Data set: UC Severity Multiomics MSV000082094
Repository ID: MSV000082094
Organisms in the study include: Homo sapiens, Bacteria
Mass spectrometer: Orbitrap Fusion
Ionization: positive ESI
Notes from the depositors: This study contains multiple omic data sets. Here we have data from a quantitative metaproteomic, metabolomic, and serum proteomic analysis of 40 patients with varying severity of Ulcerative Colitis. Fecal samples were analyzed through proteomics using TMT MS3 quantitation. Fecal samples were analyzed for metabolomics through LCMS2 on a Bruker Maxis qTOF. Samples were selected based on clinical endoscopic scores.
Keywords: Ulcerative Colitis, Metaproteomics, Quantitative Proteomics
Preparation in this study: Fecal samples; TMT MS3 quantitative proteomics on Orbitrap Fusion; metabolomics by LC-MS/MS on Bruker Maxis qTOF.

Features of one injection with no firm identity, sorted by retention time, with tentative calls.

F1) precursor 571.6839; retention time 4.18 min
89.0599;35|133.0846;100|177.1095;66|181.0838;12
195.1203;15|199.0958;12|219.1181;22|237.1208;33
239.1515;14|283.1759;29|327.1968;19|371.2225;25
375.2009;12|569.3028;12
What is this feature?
Small ions: 89.0599 C4H9O2+.

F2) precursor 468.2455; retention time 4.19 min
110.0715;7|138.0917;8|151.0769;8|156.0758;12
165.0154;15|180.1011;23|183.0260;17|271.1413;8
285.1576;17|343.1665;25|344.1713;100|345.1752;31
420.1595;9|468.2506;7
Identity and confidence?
Best ion formula, uncertain: C26H34N3O5+. Possibly formed in the source.

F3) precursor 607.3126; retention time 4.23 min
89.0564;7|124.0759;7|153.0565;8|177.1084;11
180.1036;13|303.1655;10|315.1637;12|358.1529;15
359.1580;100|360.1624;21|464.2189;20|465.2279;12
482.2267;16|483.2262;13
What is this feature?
Likely formula C33H42N4O7 ([M+H]+, ion C33H43N4O7+). This scan alone may not settle the call.

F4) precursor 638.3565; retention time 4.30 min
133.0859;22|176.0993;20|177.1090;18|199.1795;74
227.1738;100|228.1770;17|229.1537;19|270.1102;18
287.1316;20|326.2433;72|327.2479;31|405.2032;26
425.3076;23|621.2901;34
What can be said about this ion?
Fragment formulas: 227.1738 C12H23N2O2+, 199.1795 C11H23N2O+. Best ion formula, uncertain: C31H52N5O7S+.
Candidates for C31H51N5O7S [M+H]+, with the chance of each: CSCCC(NC(=O)C(NC(=O)C(CC(C)C)NC(=O)C(N)CC(C)C)C(C)C)C(=O)NC(Cc1ccc(O)cc1)C(=O)O: 0.15; none of these: 0.85

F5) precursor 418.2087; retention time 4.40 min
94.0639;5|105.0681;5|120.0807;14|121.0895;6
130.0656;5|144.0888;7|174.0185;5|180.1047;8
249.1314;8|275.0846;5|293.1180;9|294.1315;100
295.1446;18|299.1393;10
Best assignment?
Small ions: 130.0656 C9H8N+, 120.0807 C8H10N+.

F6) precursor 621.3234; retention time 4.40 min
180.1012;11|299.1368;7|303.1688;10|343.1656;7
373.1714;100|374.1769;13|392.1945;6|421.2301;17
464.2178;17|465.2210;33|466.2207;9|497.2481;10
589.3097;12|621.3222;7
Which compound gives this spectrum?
Best ion formula, uncertain: C34H45N4O7+. This scan alone may not settle the call.

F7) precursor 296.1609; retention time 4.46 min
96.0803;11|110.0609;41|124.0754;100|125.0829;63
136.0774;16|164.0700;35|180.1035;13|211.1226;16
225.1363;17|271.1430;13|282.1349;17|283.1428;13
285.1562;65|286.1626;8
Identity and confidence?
Small ions: 110.0609 C6H8NO+, 96.0803 C6H10N+.

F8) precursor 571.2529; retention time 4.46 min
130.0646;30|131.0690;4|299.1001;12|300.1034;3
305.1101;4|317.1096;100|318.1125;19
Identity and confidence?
Likely formula C32H34N4O6 ([M+H]+, ion C32H35N4O6+).

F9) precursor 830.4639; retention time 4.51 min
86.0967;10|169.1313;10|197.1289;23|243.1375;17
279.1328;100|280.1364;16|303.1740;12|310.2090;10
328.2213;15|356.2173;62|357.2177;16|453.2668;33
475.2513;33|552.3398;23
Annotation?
Peaks explained: 243.1375 C16H19O2+, 197.1289 C10H17N2O2+. Best ion formula, uncertain: C41H64N7O11+.

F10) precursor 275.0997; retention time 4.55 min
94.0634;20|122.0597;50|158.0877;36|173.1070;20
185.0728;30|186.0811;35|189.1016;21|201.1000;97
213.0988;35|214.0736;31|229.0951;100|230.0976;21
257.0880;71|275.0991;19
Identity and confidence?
Precursor loses CH2O2 to 229.0951, C2H2O3 to 201.1000, C3H2O3 to 189.1016. Main product ions: 229.0951 C13H13N2O2+, 189.1016 C11H13N2O+, 122.0597 C7H8NO+. Likely formula C14H14N2O4 ([M+H]+, ion C14H15N2O4+).

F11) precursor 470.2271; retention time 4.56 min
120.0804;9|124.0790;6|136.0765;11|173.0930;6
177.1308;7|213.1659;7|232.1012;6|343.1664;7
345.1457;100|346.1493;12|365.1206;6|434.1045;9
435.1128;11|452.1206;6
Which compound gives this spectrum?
Small ions: 136.0765 C8H10NO+, 120.0804 C8H10N+.

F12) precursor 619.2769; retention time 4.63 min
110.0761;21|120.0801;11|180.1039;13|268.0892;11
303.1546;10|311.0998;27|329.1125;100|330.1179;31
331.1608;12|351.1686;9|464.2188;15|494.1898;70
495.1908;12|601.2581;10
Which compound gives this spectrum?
Likely formula C33H38N4O8 ([M+H]+, ion C33H39N4O8+). This scan alone may not settle the call.

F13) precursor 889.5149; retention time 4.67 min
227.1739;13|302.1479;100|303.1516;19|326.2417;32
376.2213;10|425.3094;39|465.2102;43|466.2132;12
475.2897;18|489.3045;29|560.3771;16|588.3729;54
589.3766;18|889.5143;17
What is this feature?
Fragment formulas: 326.2417 C17H32N3O3+, 302.1479 C16H20N3O3+. [M+H]+ of C47H68N8O9; a weak lead is CC(C)CC(N)C(=O)NC(CC(C)C)C(=O)NC(C(=O)NC(C(=O)NC(Cc1ccc(O)cc1)C(=O)N1CCCC1C(=O)NC(Cc1c[nH]c2ccccc12)C(=O)O)C(C)C)C(C)C or something close to it.
Candidates for C47H68N8O9 [M+H]+, with the chance of each: CC(C)CC(N)C(=O)NC(CC(C)C)C(=O)NC(C(=O)NC(C(=O)NC(Cc1ccc(O)cc1)C(=O)N1CCCC1C(=O)NC(Cc1c[nH]c2ccccc12)C(=O)O)C(C)C)C(C)C: 0.67; none of these: 0.33

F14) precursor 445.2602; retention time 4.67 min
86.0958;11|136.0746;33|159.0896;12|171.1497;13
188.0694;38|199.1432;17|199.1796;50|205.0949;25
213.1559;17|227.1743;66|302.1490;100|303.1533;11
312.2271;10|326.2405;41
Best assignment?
Small ions: 171.1497 C9H19N2O+, 86.0958 C5H12N+.

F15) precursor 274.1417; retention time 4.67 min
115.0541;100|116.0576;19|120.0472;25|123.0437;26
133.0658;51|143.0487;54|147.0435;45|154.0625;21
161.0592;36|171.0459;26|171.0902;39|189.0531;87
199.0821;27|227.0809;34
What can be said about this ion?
Fragment formulas: 189.0531 C11H9O3+, 161.0592 C10H9O2+, 147.0435 C9H7O2+, 143.0487 C10H7O+, 123.0437 C7H7O2+, 115.0541 C9H7+. Likely formula C16H19NO3 ([M+H]+, ion C16H20NO3+).
Candidates for C16H19NO3 [M+H]+, with the chance of each: O=C(C=CC=Cc1ccc(O)c(O)c1)N1CCCCC1: 0.21; none of these: 0.79

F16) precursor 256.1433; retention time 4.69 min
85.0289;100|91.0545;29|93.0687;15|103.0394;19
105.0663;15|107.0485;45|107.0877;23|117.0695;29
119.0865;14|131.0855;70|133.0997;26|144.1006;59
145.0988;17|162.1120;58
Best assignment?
Small ions: 131.0855 C10H11+, 119.0865 C9H11+, 117.0695 C9H9+, 91.0545 C7H7+.

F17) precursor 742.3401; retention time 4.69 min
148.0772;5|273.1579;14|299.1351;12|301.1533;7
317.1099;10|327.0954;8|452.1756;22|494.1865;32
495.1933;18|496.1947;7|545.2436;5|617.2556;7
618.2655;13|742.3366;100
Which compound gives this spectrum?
No annotation.

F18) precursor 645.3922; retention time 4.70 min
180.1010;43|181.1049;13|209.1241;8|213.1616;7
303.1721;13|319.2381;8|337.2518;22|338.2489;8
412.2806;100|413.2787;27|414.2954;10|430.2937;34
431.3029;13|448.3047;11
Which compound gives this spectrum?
Best ion formula, uncertain: C32H57N2O11+. Another ion of the same compound would help confirm this.

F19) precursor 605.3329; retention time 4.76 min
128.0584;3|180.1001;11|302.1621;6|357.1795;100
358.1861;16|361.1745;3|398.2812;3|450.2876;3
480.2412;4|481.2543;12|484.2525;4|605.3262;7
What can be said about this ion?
Fragment formulas: 481.2543 C29H37O6+, 357.1795 C20H25N2O4+. Likely formula C34H44N4O6 ([M+H]+, ion C34H45N4O6+).
Candidates for C34H44N4O6 [M+H]+, with the chance of each: C=CC1=C(C)C(Cc2[nH]c(CC3N=C(CC4NC(=O)C(C)C4=CC)C(C)=C3CCC(=O)O)c(CCC(=O)OC)c2C)NC1=O: 0.14; none of these: 0.86

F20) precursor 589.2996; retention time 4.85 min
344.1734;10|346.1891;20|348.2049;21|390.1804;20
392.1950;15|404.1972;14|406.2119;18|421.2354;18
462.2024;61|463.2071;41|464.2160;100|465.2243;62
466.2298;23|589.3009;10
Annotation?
Main product ions: 465.2243 C28H33O6+, 464.2160 C26H30N3O5+. Likely formula C33H40N4O6 ([M+H]+, ion C33H41N4O6+). Likely class: Tetrapyrroles and derivatives.
Candidates for C33H40N4O6 [M+H]+, with the chance of each: CC=C1C(=CC2=NC(=Cc3[nH]c(CC4NC(=O)C(CC)=C4C)c(C)c3CCC(=O)O)C(CCC(=O)O)=C2C)NC(=O)C1C (in silico): 0.13; none of these: 0.87

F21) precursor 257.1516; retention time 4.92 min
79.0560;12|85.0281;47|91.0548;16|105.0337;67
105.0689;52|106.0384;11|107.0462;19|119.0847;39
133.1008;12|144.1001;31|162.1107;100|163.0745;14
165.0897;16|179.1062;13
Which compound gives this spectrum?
Precursor loses C6H6 to 179.1062. Small ions: 133.1008 C10H13+, 91.0548 C7H7+, 85.0281 C4H5O2+.

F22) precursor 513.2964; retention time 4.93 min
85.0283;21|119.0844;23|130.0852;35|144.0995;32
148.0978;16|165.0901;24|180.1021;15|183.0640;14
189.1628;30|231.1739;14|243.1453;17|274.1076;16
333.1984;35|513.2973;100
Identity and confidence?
Small ions: 85.0283 C4H5O2+.

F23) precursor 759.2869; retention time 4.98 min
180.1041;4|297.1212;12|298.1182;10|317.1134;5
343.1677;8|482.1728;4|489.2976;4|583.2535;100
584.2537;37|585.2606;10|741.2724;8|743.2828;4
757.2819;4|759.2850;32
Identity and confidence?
Precursor loses C6H8O6 to 583.2535. Main product ions: 584.2537 C37H34N3O4+, 298.1182 C16H16N3O3+, 297.1212 C17H17N2O3+. Likely formula C39H42N4O12 ([M+H]+, ion C39H43N4O12+).

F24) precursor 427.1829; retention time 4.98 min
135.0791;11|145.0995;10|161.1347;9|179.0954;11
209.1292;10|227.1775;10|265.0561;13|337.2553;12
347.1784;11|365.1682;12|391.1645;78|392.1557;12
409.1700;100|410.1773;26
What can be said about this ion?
Precursor loses 2 H2O to 391.1645. Ion formula C23H27N2O6+; adduct and structure open. This scan alone may not settle the call.

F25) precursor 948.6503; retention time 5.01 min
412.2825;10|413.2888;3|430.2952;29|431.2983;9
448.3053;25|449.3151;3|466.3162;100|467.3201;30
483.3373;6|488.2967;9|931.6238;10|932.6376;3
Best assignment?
Likely glycocholic acid, CC(CCC(=O)NCC(=O)O)C1CCC2C3C(O)CC4CC(O)CCC4(C)C3CC(O)C12C (C26H43NO6, [2M+NH4]+). Likely class: Steroids and steroid derivatives. Another ion of the same compound would help confirm this.

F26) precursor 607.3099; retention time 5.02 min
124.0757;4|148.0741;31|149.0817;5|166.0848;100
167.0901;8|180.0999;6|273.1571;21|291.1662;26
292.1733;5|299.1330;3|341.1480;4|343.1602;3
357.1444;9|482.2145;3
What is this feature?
Peaks explained: 357.1444 C19H21N2O5+, 341.1480 C19H21N2O4+, 291.1662 C11H23N4O5+. Likely formula C33H42N4O7 ([M+H]+, ion C33H43N4O7+). Likely class: Tetrapyrroles and derivatives.

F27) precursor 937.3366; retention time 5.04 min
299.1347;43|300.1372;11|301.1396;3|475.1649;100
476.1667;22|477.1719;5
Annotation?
[M+H]+ of C45H52N4O18; a weak lead is Bilirubin diglucuronide, C=CC1=C(C)C(=Cc2[nH]c(Cc3[nH]c(C=C4NC(=O)C(C)=C4C=C)c(C)c3CCC(=O)OC3OC(C(=O)O)C(O)C(O)C3O)c(CCC(=O)OC3OC(C(=O)O)C(O)C(O)C3O)c2C)NC1=O or something close to it.
Candidates for C45H52N4O18 [M+H]+, with the chance of each: Bilirubin diglucuronide, C=CC1=C(C)C(=Cc2[nH]c(Cc3[nH]c(C=C4NC(=O)C(C)=C4C=C)c(C)c3CCC(=O)OC3OC(C(=O)O)C(O)C(O)C3O)c(CCC(=O)OC3OC(C(=O)O)C(O)C(O)C3O)c2C)NC1=O: 0.30; C=CC1=C(C)C(OC(=O)C2OC(O)C(O)C(O)C2O)=NC1=Cc1[nH]c(Cc2[nH]c(C=C3N=C(OC(=O)C4OC(O)C(O)C(O)C4O)C(C=C)=C3C)c(C)c2CCC(=O)O)c(CCC(=O)O)c1C: 0.04; none of these: 0.66

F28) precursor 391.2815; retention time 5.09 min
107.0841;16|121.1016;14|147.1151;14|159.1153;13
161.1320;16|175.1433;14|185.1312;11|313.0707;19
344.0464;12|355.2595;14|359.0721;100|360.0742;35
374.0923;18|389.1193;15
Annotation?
Precursor loses 2 H2O to 355.2595. Peaks explained: 161.1320 C12H17+, 107.0841 C8H11+. Best ion formula, uncertain: C24H39O4+. Much of the strong signal is not assigned to this ion.

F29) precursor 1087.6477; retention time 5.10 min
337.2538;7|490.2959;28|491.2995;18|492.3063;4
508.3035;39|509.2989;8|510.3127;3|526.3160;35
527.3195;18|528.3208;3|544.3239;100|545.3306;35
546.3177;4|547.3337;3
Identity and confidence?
Peaks explained: 509.2989 C30H41N2O5+, 508.3035 C31H42NO5+, 491.2995 C28H43O7+. Ion formula C62H91N2O14+; adduct and structure open. Much of the strong signal is not assigned to this ion.
